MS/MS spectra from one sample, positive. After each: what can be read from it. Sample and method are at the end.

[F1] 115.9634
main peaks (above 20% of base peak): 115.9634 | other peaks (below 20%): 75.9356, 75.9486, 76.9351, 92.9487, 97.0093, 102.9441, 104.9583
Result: Reads as inorganic or metal-containing ion. Confidence 0.80. Observed at 447 s.

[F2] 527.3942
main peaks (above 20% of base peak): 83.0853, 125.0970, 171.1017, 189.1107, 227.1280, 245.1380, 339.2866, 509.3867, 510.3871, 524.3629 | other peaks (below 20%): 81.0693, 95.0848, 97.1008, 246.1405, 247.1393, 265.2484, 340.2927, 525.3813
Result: Ion formula probably C30H55O7+. This ion alone may not settle the call. Observed at 449 s.

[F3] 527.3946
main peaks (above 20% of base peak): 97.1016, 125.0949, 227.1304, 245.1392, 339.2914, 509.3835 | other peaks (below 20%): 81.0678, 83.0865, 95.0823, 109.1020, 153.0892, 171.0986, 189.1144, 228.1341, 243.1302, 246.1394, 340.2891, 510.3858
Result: Ion formula probably C30H55O7+. This ion alone may not settle the call. Observed at 450 s.

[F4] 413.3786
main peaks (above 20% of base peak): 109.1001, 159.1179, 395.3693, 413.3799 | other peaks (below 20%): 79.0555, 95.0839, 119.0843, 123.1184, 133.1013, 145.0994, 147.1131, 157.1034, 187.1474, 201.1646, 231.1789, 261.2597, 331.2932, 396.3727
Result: Ion formula C29H49O+; adduct and structure open. This scan alone may not settle the call. Observed at 451 s.

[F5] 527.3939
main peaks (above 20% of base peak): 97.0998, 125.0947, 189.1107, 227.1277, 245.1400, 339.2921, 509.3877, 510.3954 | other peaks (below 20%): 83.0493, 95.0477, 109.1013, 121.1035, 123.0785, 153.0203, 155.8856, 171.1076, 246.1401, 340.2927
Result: Ion formula C30H55O7+; adduct and structure open. This scan alone may not settle the call. Observed at 451 s.

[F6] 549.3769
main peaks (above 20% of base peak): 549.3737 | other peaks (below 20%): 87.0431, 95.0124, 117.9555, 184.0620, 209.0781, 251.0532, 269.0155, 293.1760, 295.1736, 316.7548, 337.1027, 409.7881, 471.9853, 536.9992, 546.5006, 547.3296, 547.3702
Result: Ion formula C30H54NaO7+; adduct and structure open. This ion alone may not settle the call. Observed at 451 s.

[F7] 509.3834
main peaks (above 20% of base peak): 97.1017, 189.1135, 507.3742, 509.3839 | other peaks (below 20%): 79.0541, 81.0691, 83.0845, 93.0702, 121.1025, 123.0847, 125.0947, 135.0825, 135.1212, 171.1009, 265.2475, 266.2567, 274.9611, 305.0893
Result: Ion formula probably C30H53O6+. Observed at 452 s.

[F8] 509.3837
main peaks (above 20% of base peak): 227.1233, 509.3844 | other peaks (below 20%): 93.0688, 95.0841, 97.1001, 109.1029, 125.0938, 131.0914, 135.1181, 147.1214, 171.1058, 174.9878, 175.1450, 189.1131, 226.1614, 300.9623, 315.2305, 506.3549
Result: Ion formula probably C30H53O6+. Observed at 453 s.

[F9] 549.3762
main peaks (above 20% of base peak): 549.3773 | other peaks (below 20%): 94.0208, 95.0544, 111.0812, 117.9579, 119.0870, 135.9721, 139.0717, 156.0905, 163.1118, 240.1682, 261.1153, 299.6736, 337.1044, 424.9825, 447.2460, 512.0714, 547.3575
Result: Unassigned. Observed at 453 s.

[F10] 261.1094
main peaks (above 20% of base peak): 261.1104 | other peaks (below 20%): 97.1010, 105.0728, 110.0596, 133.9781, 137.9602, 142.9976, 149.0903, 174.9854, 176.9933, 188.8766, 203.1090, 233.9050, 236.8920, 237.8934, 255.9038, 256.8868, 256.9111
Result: Small ions: 110.0596 C6H8NO+, 97.1010 C7H13+. Observed at 454 s.

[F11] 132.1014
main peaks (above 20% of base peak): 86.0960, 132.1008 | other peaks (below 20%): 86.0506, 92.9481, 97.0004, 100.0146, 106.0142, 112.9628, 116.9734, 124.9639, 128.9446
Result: Ion formula probably C6H14NO2+. Confidence 0.66. Observed at 461 s.
Assigned peaks: 132.1008 = C6H14NO2+ (precursor); 86.0960 = C5H12N+ (CH2O2 lost)

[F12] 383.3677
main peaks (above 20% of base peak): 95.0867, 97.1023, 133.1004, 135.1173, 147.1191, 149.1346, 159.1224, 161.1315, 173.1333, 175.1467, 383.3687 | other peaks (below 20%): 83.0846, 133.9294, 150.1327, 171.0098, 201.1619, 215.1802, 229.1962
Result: Small ions: 161.1315 C12H17+, 133.1004 C10H13+, 83.0846 C6H11+. Observed at 462 s.

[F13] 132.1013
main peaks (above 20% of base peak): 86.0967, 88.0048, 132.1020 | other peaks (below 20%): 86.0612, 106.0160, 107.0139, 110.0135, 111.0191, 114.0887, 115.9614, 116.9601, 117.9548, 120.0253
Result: Likely formula C6H13NO2 ([M+H]+, ion C6H14NO2+). Class: Carboxylic acids and derivatives. This scan alone may not settle the call. Confidence 0.89. Observed at 462 s.
Assigned peaks: 132.1020 = C6H14NO2+ (precursor); 86.0967 = C5H12N+ (CH2O2 lost)
Structure candidates for C6H13NO2 [M+H]+, most likely first: Leucine, CC(C)CC(N)C(=O)O: 14%; Isoleucine, CCC(C)C(N)C(=O)O: 4%; other: 82%

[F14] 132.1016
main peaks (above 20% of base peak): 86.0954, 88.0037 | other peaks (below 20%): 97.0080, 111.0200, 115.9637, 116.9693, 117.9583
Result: [M+H]+ of C6H13NO2; a weak lead is Leucine, CC(C)CC(N)C(=O)O or something close to it. Class: Carboxylic acids and derivatives. Confidence 0.51. Observed at 463 s.
Assigned peaks: 86.0954 = C5H12N+ (CH2O2 lost)
Structure candidates for C6H13NO2 [M+H]+, most likely first: Leucine, CC(C)CC(N)C(=O)O: 51%; Isoleucine, CCC(C)C(N)C(=O)O: 7%; other: 42%

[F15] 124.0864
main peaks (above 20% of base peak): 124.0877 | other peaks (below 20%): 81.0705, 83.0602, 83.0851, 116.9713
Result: Ion formula C6H10N3+; adduct and structure open. This scan alone may not settle the call. Observed at 466 s.

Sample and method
Sample origin: Homo sapiens
Instrument: maXis
Treatment: antibiotic use within <6 months
Extract: 90% EtOH
Material: stool
Clinical group: vaginal birth
Dataset: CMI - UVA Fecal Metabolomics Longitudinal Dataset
